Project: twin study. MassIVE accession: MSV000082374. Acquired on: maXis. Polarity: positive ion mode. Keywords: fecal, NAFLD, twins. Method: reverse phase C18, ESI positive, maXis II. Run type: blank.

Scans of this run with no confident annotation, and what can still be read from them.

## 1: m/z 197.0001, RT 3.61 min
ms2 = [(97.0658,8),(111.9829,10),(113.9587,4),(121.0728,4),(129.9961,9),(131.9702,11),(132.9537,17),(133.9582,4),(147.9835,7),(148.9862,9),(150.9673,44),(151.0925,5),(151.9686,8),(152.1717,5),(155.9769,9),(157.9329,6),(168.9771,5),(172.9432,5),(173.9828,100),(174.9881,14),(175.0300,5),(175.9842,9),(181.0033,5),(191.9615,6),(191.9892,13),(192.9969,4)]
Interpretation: Reads as inorganic or metal-containing ion. Confidence 0.80.

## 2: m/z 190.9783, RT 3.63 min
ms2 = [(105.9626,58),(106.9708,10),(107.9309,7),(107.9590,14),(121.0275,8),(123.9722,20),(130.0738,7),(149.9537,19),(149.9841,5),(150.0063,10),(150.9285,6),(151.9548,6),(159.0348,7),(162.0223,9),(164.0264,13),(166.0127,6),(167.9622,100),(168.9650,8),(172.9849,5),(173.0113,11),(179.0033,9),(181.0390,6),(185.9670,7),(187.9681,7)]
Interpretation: Reads as inorganic or metal-containing ion. A better scan would help confirm this. Confidence 0.77.

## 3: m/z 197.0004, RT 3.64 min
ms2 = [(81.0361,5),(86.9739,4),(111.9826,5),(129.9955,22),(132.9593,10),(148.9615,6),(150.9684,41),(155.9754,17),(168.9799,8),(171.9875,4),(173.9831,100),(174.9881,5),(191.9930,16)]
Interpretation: Reads as inorganic or metal-containing ion. Confidence 0.80.

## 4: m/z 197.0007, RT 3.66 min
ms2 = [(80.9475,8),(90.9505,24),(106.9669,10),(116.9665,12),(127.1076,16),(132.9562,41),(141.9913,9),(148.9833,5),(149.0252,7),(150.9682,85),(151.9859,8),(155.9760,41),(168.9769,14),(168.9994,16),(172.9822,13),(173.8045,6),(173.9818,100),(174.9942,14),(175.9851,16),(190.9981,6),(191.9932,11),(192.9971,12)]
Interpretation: Reads as inorganic or metal-containing ion. Confidence 0.80.

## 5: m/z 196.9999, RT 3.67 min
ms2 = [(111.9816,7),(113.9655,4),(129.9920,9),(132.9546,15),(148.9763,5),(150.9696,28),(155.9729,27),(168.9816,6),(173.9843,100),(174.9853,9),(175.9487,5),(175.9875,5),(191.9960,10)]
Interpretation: Reads as inorganic or metal-containing ion. Confidence 0.80.

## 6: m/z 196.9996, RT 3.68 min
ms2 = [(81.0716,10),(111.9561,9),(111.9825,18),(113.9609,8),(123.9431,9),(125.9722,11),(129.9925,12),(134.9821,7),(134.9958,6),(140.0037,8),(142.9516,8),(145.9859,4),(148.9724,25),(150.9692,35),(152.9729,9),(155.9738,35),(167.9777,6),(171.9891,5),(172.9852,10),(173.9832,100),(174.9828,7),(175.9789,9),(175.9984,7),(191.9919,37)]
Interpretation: Reads as inorganic or metal-containing ion. Confidence 0.80.

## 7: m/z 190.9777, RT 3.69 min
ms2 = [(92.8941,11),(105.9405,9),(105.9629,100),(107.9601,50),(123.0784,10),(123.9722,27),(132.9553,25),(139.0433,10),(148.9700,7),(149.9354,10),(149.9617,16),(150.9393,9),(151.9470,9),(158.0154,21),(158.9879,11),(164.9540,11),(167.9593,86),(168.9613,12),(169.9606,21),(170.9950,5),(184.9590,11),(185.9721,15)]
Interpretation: Reads as inorganic or metal-containing ion. A better scan would help confirm this. Confidence 0.77.

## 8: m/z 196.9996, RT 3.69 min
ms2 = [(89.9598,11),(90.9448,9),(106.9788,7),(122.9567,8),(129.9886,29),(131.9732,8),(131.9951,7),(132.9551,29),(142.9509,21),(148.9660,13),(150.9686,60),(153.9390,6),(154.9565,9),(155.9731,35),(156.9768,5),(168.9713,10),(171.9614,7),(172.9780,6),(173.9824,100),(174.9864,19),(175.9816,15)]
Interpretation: Reads as inorganic or metal-containing ion. A better scan would help confirm this. Confidence 0.78.

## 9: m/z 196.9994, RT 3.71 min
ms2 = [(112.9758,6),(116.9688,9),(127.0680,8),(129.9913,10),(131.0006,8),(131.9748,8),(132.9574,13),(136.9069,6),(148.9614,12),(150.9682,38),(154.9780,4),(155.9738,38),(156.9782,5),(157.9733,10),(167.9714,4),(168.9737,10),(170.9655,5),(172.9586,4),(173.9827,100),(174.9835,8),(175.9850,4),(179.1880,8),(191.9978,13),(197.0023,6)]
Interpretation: Reads as inorganic or metal-containing ion. Confidence 0.80.

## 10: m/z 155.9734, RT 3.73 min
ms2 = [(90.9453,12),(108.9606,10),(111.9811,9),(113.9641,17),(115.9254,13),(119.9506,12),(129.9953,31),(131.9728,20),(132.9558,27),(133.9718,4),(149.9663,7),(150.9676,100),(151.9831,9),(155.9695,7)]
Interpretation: Reads as inorganic or metal-containing ion. Confidence 0.80.

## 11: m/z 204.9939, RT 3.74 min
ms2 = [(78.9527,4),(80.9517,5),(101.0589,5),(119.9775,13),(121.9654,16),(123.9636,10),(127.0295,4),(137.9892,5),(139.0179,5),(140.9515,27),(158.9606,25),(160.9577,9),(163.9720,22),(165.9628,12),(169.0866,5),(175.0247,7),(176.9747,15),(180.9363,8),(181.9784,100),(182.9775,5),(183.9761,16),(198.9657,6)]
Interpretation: Reads as inorganic or metal-containing ion. Confidence 0.80.

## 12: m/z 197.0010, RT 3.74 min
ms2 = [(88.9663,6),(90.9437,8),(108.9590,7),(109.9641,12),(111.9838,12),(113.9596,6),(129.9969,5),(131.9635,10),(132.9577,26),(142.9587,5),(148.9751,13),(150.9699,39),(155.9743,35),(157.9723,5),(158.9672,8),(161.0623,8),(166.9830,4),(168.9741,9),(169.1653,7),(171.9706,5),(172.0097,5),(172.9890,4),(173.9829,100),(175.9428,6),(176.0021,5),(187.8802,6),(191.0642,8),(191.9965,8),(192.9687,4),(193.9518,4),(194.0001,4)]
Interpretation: Reads as inorganic or metal-containing ion. Confidence 0.80.

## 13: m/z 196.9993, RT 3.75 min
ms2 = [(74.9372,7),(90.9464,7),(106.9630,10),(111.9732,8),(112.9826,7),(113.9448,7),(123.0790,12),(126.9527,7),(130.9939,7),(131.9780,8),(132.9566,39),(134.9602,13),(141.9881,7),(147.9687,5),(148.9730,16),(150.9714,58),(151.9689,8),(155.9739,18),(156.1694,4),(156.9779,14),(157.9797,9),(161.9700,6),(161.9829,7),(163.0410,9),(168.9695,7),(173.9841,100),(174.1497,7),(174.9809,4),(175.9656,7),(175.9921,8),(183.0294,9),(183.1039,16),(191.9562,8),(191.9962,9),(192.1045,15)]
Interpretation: Reads as inorganic or metal-containing ion. A better scan would help confirm this. Confidence 0.78.

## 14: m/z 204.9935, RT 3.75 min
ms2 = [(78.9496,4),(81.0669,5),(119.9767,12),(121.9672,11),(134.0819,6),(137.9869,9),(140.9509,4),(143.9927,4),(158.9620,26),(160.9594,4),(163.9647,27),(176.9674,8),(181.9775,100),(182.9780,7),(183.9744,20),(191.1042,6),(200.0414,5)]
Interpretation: Reads as inorganic or metal-containing ion. Confidence 0.80.

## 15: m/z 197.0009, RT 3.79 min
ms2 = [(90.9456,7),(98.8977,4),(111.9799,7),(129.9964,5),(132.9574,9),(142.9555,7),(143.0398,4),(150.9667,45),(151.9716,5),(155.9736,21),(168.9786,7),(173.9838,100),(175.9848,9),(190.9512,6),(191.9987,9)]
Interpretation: Reads as inorganic or metal-containing ion. Confidence 0.80.
